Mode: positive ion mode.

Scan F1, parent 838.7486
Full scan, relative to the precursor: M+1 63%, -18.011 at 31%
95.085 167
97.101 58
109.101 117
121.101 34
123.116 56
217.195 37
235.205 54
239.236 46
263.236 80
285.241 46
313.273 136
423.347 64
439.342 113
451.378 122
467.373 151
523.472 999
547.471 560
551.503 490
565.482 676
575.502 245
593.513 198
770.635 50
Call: Tentative composition C51H100NO7+. Elutes at 663 s. CE 35.
Peak assignments: 95.085 C7H11+ | 97.101 C7H13+ | 109.101 C8H13+ | 123.116 C9H15+ | 235.205 C16H27O+ | 239.236 C16H31O+ | 263.236 C18H31O+ | 285.241 C17H33O3+ | 313.273 C19H37O3+ | 423.347 C26H47O4+ | 439.342 C26H47O5+ | 451.378 C28H51O4+ | 467.373 C28H51O5+ | 523.472 C33H63O4+ | 551.503 C35H67O4+ | 565.482 C35H65O5+ | 593.513 C37H69O5+

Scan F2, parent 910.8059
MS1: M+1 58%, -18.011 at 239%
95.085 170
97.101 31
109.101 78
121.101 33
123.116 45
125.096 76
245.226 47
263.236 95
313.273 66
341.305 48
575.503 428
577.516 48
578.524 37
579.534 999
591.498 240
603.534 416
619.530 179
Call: Tentative composition C55H108NO8+. Elutes at 672 s. CE 35.

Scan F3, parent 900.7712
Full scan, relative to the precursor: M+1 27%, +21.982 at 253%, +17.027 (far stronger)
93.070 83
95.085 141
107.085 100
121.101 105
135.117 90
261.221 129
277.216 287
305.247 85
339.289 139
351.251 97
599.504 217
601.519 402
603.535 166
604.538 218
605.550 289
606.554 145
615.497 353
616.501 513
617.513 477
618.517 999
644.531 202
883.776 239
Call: Low-mass fragments fit 135.117 C10H15+, 121.101 C9H13+, 107.085 C8H11+, 95.085 C7H11+, 93.070 C7H9+. Elutes at 663 s. CE 35.

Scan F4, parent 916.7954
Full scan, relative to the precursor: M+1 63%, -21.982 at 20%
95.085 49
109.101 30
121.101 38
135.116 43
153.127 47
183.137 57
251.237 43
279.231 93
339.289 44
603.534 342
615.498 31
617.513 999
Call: Tentative composition C57H106NO7+. Elutes at 661 s. CE 35.
Peak assignments: 95.085 C7H11+ | 135.116 C10H15+ | 153.127 C10H17O+ | 183.137 C11H19O2+ | 251.237 C17H31O+ | 279.231 C18H31O2+ | 339.289 C21H39O3+ | 603.534 C39H71O4+ | 617.513 C39H69O5+

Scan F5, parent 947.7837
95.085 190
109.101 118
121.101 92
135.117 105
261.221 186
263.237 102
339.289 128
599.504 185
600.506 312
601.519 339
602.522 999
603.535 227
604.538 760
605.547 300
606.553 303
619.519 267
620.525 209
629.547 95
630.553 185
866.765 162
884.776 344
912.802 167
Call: Low-mass fragments fit 135.117 C10H15+, 121.101 C9H13+, 109.101 C8H13+, 95.085 C7H11+. Elutes at 661 s. CE 35.

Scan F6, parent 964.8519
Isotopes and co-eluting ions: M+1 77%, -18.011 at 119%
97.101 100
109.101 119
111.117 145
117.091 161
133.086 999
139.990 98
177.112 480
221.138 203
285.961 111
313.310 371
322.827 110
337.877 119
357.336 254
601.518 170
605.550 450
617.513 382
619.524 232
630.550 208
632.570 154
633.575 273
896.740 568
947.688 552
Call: Low-mass fragments fit 117.091 C6H13O2+, 111.117 C8H15+, 109.101 C8H13+, 97.101 C7H13+. Elutes at 672 s. CE 35.

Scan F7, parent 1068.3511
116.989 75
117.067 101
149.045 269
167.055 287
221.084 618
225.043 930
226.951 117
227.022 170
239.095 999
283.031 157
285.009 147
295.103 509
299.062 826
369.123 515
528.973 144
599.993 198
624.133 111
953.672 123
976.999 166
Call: Likely siloxane background ion. Estimated probability 0.95. Elutes at 664 s. CE 35.

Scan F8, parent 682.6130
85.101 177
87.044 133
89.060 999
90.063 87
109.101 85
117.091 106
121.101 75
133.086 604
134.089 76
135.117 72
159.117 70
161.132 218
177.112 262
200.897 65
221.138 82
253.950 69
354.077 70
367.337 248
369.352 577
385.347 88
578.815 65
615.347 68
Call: Probably CE 18:2;O, C45H76O3, as [M+NH4]+. Estimated probability 0.71. The spectrum may be mixed. Elutes at 678 s. CE 35.
Peak assignments: 85.101 C6H13+ | 87.044 C4H7O2+ | 109.101 C8H13+ | 117.091 C6H13O2+ | 121.101 C9H13+ | 135.117 C10H15+ | 159.117 C12H15+ | 161.132 C12H17+ | 369.352 C27H45+ | 385.347 C27H45O+

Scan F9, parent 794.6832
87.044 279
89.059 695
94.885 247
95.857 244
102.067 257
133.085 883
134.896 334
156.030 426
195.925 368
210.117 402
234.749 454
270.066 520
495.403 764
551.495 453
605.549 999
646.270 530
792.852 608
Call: Low-mass fragments fit 89.059 C4H9O2+, 87.044 C4H7O2+. Elutes at 677 s. CE 35.

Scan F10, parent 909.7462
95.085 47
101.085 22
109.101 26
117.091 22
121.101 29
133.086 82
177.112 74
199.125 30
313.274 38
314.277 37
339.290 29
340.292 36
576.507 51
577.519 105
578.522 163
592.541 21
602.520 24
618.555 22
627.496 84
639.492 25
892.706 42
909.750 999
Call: Tentative composition C56H102NaO7+. The spectrum may be mixed. Elutes at 676 s. CE 35.
Peak assignments: 95.085 C7H11+ | 109.101 C8H13+ | 117.091 C6H13O2+ | 121.101 C9H13+ | 313.274 C19H37O3+ | 339.290 C21H39O3+ | 577.519 C37H69O4+ | 639.492 C39H68NaO5+ | 909.750 C56H102NaO7+ (precursor)

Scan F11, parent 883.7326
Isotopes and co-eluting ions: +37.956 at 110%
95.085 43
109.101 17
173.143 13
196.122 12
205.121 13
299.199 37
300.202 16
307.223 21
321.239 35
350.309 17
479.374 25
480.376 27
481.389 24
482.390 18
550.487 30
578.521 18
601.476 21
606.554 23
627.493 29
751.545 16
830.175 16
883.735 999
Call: Low-mass fragments fit 109.101 C8H13+, 95.085 C7H11+. Elutes at 677 s. CE 35.

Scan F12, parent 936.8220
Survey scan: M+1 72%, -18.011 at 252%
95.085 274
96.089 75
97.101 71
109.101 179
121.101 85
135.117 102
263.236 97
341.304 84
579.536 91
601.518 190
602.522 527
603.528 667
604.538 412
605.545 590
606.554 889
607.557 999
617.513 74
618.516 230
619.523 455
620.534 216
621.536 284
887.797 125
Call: Tentative composition C57H110NO8+. Elutes at 669 s. CE 35.

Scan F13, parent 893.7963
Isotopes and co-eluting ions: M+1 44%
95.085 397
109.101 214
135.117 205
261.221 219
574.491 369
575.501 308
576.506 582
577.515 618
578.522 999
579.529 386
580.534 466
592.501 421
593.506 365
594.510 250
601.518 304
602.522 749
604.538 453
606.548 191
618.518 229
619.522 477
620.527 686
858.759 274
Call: Tentative composition C55H106NO7+. The selected precursor is its M+1 isotope peak. Elutes at 667 s. CE 35.

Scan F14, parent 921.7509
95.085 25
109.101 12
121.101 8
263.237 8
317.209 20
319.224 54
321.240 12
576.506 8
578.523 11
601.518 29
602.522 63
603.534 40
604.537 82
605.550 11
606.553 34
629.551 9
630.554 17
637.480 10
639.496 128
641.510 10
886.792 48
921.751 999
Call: Tentative composition C57H102NaO7+. The spectrum may be mixed. Elutes at 668 s. CE 35.
Peak assignments: 95.085 C7H11+ | 109.101 C8H13+ | 121.101 C9H13+ | 263.237 C18H31O+ | 317.209 C18H30NaO3+ | 319.224 C18H32NaO3+ | 321.240 C18H34NaO3+ | 601.518 C39H69O4+ | 603.534 C39H71O4+ | 605.550 C39H73O4+ | 629.551 C41H73O4+ | 637.480 C39H66NaO5+ | 921.751 C57H102NaO7+ (precursor)

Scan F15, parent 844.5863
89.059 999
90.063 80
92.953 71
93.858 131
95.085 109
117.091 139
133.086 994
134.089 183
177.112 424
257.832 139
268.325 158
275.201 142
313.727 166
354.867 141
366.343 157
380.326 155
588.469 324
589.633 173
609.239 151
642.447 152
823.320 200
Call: Low-mass fragments fit 117.091 C6H13O2+, 95.085 C7H11+, 89.059 C4H9O2+. The spectrum may be mixed. Elutes at 663 s. CE 35.

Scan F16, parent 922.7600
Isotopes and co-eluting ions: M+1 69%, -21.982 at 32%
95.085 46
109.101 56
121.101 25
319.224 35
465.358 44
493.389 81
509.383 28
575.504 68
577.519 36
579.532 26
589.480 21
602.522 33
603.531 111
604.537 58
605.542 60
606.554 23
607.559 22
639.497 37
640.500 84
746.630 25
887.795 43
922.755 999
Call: Low-mass fragments fit 121.101 C9H13+, 109.101 C8H13+, 95.085 C7H11+. Elutes at 671 s. CE 35.

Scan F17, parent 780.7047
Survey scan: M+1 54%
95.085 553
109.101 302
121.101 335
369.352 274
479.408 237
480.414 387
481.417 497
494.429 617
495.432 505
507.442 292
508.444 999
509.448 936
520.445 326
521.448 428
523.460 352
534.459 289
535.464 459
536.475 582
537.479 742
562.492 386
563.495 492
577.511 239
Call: Tentative composition C48H94NO6+. Elutes at 673 s. CE 35.

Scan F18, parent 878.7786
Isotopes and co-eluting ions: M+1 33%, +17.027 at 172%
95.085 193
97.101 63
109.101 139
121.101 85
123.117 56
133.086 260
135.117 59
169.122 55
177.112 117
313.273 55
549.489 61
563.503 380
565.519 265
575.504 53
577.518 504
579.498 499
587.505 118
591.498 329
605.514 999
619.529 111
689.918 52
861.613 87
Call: C54H104NO7+; most likely C54H100O7 as [M+NH4]+. No structure assigned. Class: Glycerolipids. Estimated probability 0.93. Elutes at 664 s. CE 35.
Peak assignments: 95.085 C7H11+ | 97.101 C7H13+ | 109.101 C8H13+ | 121.101 C9H13+ | 123.117 C9H15+ | 135.117 C10H15+ | 169.122 C10H17O2+ | 313.273 C19H37O3+ | 563.503 C36H67O4+ | 565.519 C36H69O4+ | 575.504 C37H67O4+ | 577.518 C37H69O4+ | 579.498 C36H67O5+ | 591.498 C37H67O5+ | 605.514 C38H69O5+ | 619.529 C39H71O5+

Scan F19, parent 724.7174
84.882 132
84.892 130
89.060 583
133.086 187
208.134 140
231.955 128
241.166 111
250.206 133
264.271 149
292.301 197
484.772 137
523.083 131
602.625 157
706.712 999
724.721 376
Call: Tentative composition C46H94NO4+. A better scan would help confirm this. The spectrum may be mixed. Elutes at 673 s. CE 35.

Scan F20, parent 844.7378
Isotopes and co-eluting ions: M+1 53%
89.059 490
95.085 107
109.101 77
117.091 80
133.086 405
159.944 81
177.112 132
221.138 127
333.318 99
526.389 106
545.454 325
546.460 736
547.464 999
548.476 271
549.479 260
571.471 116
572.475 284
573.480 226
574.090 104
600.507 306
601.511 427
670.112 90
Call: Composition C53H98NO6+; not identified further. Elutes at 666 s. CE 35.

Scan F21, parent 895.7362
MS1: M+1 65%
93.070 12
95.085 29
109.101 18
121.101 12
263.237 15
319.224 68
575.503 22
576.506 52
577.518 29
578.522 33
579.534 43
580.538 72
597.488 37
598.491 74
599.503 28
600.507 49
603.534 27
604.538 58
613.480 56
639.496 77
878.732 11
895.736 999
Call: Tentative composition C55H100NaO7+. Elutes at 675 s. CE 35.
Peak assignments: 93.070 C7H9+ | 95.085 C7H11+ | 109.101 C8H13+ | 121.101 C9H13+ | 263.237 C18H31O+ | 319.224 C18H32NaO3+ | 575.503 C37H67O4+ | 577.518 C37H69O4+ | 579.534 C37H71O4+ | 597.488 C39H65O4+ | 598.491 C37H67NaO4+• | 599.503 C39H67O4+ | 603.534 C39H71O4+ | 639.496 C39H68NaO5+ | 878.732 C55H99NaO6+• | 895.736 C55H100NaO7+ (precursor)

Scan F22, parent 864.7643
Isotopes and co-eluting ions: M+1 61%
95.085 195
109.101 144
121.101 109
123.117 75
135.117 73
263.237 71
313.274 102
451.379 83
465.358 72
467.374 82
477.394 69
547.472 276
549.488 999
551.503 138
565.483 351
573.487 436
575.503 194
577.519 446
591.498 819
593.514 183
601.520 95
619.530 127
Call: Tentative composition C53H102NO7+. Elutes at 661 s. CE 35.
Peak assignments: 95.085 C7H11+ | 109.101 C8H13+ | 121.101 C9H13+ | 123.117 C9H15+ | 135.117 C10H15+ | 263.237 C18H31O+ | 313.274 C19H37O3+ | 465.358 C28H49O5+ | 467.374 C28H51O5+ | 477.394 C30H53O4+ | 547.472 C35H63O4+ | 549.488 C35H65O4+ | 551.503 C35H67O4+ | 565.483 C35H65O5+ | 575.503 C37H67O4+ | 577.519 C37H69O4+ | 591.498 C37H67O5+ | 593.514 C37H69O5+ | 619.530 C39H71O5+

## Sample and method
Sample origin: Homo sapiens
Mass spectrometer: Obitrap ID-X Tribrid
Clinical group: deceased body donor
Method: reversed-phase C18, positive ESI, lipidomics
Decomposition stage: Fresh
Material: tibial bone
Time: 2-10 days (fresh, pre-placement)
Study: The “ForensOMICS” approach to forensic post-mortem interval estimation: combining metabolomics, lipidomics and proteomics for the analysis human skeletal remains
